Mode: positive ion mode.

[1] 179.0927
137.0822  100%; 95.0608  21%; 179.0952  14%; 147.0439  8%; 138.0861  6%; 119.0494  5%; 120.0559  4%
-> Likely formula C8H10N4O ([M+H]+, ion C8H11N4O+). A better scan would help confirm this. Elutes at 0.0 min.
Peak formulas, by exact mass: 179.0952 C8H11N4O+ (precursor); 137.0822 C6H9N4+ (loss of C2H2O); 95.0608 C5H7N2+ (loss of C3H4N2O)

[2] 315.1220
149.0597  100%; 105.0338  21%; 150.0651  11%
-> [M+H]+ of C18H18O5; probably Diethylene glycol dibenzoate, O=C(OCCOCCOC(=O)c1ccccc1)c1ccccc1 or a near isomer. Elutes at 0.2 min.
Possible structures for C18H18O5 [M+H]+ (probability): 0.42 Diethylene glycol dibenzoate, O=C(OCCOCCOC(=O)c1ccccc1)c1ccccc1; 0.58 something else
Peak formulas, by exact mass: 149.0597 C9H9O2+; 105.0338 C7H5O+

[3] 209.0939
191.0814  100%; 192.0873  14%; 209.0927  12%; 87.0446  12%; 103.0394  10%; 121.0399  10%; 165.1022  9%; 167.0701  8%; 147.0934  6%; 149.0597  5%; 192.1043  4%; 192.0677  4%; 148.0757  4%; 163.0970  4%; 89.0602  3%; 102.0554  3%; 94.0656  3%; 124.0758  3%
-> Reads as calcium adduct ion (CaC7H18N2ONa+). Elutes at 0.6 min.

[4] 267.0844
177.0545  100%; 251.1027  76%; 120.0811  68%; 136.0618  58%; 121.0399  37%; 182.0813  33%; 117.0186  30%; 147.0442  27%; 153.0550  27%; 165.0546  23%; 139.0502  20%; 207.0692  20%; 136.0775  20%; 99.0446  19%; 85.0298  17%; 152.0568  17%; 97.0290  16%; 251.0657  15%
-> Fragments with one fitting formula: 153.0550 C8H9O3+, 139.0502 C6H7N2O2+, 136.0618 C5H6N5+, 120.0811 C8H10N+, 117.0186 C4H5O4+, 99.0446 C5H7O2+, 97.0290 C5H5O2+. Often a marker: 136.0618 (protonated adenine), 120.0811 (phenylalanine immonium); isomers are possible. No formula scored well. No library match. Elutes at 0.6 min.

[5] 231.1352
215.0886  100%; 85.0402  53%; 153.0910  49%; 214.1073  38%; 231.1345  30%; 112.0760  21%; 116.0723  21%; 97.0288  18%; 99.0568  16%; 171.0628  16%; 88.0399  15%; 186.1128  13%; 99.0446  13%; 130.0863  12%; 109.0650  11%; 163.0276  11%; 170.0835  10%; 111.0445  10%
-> The ion is C13H20NaO2+. Another ion of the same compound would help confirm this. Much of the strong signal is not assigned to this ion. Elutes at 0.5 min.

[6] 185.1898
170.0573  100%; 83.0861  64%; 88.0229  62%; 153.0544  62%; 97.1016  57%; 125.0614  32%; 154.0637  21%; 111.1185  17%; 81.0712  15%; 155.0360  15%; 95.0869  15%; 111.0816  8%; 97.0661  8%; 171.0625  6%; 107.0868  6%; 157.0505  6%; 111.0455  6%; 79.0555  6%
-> Likely formula C12H24O ([M+H]+, ion C12H25O+). Much of the strong signal is not assigned to this ion. Elutes at 0.5 min.

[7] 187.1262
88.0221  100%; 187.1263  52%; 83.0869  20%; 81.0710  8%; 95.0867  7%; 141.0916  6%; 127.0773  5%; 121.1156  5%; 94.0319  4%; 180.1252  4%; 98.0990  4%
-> Tentatively 3-cyclohexyl-1,1-dimethylthiourea, CN(C)C(=S)NC1CCCCC1 (C9H18N2S, [M+H]+). Elutes at 0.5 min.
Possible structures for C9H18N2S [M+H]+ (probability): 0.65 3-cyclohexyl-1,1-dimethylthiourea, CN(C)C(=S)NC1CCCCC1; 0.35 something else
Peak formulas, by exact mass: 187.1263 C9H19N2S+ (precursor); 88.0221 C3H6NS+ (loss of C6H13N)

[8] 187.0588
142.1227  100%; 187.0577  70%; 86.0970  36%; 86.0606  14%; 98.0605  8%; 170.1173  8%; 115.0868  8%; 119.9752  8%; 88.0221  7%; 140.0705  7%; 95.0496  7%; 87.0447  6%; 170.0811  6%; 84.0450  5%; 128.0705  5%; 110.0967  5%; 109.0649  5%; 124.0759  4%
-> Fragments with one fitting formula: 95.0496 C6H7O+, 87.0447 C4H7O2+, 84.0450 C4H6NO+. No formula scored well. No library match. Elutes at 0.5 min.

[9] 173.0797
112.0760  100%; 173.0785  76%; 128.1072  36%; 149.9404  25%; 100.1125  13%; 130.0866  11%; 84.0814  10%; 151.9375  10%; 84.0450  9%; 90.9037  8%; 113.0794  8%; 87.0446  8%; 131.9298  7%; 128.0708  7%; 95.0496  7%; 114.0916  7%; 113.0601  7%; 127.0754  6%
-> Fragments with one fitting formula: 128.0708 C6H10NO2+, 127.0754 C7H11O2+, 113.0601 C6H9O2+, 112.0760 C6H10NO+, 95.0496 C6H7O+, 87.0446 C4H7O2+. No formula scored well. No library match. Elutes at 0.5 min.

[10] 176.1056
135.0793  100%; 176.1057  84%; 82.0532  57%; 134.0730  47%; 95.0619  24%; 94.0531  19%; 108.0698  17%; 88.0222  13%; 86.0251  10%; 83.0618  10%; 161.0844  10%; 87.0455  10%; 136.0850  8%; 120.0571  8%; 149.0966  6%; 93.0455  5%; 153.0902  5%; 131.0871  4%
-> Fragments with one fitting formula: 149.0966 C10H13O+. No formula scored well. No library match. Elutes at 0.1 min.

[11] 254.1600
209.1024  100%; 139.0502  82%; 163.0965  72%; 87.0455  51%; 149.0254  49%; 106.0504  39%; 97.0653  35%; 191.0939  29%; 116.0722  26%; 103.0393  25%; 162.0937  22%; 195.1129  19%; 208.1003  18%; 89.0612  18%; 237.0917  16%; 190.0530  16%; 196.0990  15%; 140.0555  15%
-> Best ion formula, uncertain: C10H24NO6+. Elutes at 0.6 min.

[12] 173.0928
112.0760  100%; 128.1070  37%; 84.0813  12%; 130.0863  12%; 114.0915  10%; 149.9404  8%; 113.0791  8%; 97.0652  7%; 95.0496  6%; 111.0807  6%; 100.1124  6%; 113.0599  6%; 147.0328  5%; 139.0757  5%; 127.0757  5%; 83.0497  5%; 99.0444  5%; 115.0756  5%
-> Likely formula C7H12N2O3 ([M+H]+, ion C7H13N2O3+). Elutes at 0.6 min.
Peak formulas, by exact mass: 130.0863 C6H12NO2+ (loss of HNCO); 115.0756 C6H11O2+ (loss of CH2N2O); 114.0915 C6H12NO+ (loss of CHNO2); 113.0599 C6H9O2+ (loss of CH4N2O); 112.0760 C6H10NO+ (loss of CH3NO2); 99.0444 C5H7O2+ (loss of C2H6N2O); 97.0652 C6H9O+ (loss of CH4N2O2); 95.0496 C6H7O+ (loss of CH6N2O2); 84.0813 C5H10N+ (loss of C2H3NO3); 83.0497 C5H7O+ (loss of C2H6N2O2)

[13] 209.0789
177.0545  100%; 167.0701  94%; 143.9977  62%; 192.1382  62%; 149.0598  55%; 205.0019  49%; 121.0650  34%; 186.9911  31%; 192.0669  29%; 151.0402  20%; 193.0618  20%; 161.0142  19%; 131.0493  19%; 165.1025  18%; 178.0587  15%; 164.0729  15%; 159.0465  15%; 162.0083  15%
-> No formula scored well. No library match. Elutes at 0.5 min.

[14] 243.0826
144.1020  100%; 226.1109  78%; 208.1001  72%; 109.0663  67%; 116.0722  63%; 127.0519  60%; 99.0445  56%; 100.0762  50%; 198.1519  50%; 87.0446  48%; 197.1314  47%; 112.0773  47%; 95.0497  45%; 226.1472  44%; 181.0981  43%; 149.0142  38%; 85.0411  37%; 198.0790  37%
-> Fragments with one fitting formula: 99.0445 C5H7O2+, 87.0446 C4H7O2+. No formula scored well. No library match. Elutes at 0.6 min.

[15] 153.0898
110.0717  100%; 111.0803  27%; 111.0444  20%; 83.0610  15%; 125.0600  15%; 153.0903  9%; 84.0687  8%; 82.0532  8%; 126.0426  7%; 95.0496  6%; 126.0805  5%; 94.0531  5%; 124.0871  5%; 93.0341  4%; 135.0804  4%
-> Likely formula C9H12O2 ([M+H]+, ion C9H13O2+). Elutes at 0.1 min.

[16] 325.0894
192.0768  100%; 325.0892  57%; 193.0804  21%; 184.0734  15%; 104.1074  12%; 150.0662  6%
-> Best ion formula, uncertain: C13H18NaO8+. Elutes at 0.6 min.
Peak formulas, by exact mass: 325.0892 C13H18NaO8+ (precursor); 184.0734 C9H12O4+•

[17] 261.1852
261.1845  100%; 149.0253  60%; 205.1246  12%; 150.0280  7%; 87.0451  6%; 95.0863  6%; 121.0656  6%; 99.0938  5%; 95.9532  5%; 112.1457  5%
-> Fragments with one fitting formula: 121.0656 C8H9O+, 95.0863 C7H11+. No formula scored well. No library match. Elutes at 0.5 min.

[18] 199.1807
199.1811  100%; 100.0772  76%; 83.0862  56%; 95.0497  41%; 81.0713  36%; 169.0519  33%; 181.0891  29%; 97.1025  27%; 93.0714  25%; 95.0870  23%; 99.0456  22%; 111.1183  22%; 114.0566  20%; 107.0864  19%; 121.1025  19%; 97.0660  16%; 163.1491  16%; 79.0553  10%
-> Best ion formula, uncertain: C11H23N2O+. Another ion of the same compound would help confirm this. Elutes at 0.4 min.

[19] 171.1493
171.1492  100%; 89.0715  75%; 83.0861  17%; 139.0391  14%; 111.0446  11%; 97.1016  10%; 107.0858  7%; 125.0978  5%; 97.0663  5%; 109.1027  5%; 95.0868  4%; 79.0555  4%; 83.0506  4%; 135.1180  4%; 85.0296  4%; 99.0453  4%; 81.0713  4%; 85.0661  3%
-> Likely formula C9H18N2O ([M+H]+, ion C9H19N2O+). Elutes at 0.0 min.
Possible structures for C9H18N2O [M+H]+ (probability): 0.25 3-Cyclohexyl-1,1-dimethylurea, CN(C)C(=O)NC1CCCCC1; 0.05 1-Cyclohexyl-3-ethylurea, CCNC(=O)NC1CCCCC1; 0.70 something else
Peak formulas, by exact mass: 171.1492 C9H19N2O+ (precursor); 107.0858 C8H11+ (loss of CH8N2O); 97.1016 C7H13+ (loss of C2H6N2O); 89.0715 C3H9N2O+ (loss of C6H10); 83.0861 C6H11+ (loss of C3H8N2O)

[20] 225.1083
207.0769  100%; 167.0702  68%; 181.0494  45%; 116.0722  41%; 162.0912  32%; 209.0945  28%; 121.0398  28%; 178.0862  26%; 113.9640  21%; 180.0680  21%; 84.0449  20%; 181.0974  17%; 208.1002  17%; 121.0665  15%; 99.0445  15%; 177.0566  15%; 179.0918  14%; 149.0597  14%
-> Fragments with one fitting formula: 99.0445 C5H7O2+. No formula scored well. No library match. Elutes at 0.6 min.

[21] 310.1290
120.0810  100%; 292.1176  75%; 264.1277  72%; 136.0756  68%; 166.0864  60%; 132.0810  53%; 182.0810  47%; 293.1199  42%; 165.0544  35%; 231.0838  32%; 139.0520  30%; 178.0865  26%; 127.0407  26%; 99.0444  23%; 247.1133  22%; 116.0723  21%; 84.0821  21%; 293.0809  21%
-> Neutral losses: C5H8O4 to 178.0865. Fragments with one fitting formula: 136.0756 C8H10NO+, 132.0810 C9H10N+, 120.0810 C8H10N+, 99.0444 C5H7O2+. Often a marker: 136.0756 (tyrosine immonium), 120.0810 (phenylalanine immonium); isomers are possible. No formula scored well. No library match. Elutes at 0.6 min.

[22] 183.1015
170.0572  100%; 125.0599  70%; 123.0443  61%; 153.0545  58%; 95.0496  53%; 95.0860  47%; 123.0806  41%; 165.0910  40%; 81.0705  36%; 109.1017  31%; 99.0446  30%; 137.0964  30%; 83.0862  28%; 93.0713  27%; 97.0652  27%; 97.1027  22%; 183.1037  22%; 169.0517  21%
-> Likely formula C10H14O3 ([M+H]+, ion C10H15O3+). Elutes at 0.3 min.
Peak formulas, by exact mass: 183.1037 C10H15O3+ (precursor); 165.0910 C10H13O2+ (loss of H2O); 153.0545 C8H9O3+ (loss of C2H6); 137.0964 C9H13O+ (loss of CH2O2); 125.0599 C7H9O2+ (loss of C3H6O); 123.0806 C8H11O+ (loss of C2H4O2); 123.0443 C7H7O2+ (loss of C3H8O); 109.1017 C8H13+ (loss of C2H2O3); 99.0446 C5H7O2+ (loss of C5H8O); 97.0652 C6H9O+ (loss of C4H6O2); 95.0860 C7H11+ (loss of C3H4O3); 95.0496 C6H7O+ (loss of C4H8O2); 83.0862 C6H11+; 81.0705 C6H9+

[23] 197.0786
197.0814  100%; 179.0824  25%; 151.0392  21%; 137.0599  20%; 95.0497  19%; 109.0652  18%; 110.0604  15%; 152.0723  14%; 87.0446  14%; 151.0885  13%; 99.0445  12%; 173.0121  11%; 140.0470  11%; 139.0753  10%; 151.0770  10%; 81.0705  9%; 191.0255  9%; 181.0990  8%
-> The ion is C10H13O4+. Elutes at 0.6 min.

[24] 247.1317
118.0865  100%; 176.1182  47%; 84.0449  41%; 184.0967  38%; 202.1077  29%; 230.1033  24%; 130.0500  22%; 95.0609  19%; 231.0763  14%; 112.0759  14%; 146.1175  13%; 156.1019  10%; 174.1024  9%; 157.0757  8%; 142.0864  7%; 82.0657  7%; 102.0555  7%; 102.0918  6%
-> Fragments with one fitting formula: 174.1024 C10H12N3+, 112.0759 C6H10NO+, 102.0918 C5H12NO+, 95.0609 C5H7N2+, 84.0449 C4H6NO+, 82.0657 C5H8N+. Often a marker: 84.0449 (glutamate or glutamine fragment); isomers are possible. No formula scored well. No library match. Elutes at 0.6 min.

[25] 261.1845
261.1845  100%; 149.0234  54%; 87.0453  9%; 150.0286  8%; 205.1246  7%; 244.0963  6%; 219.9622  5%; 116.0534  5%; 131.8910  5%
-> Best ion formula, uncertain: C17H25O2+. A better scan would help confirm this. Elutes at 0.1 min.

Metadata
Listed for the study as a whole: Homo sapiens, environmental samples
Acquired on: Orbitrap (Q-Exactive)
Preparation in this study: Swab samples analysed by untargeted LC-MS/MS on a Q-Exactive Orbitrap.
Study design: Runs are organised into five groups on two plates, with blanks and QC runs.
Material: swab
MassIVE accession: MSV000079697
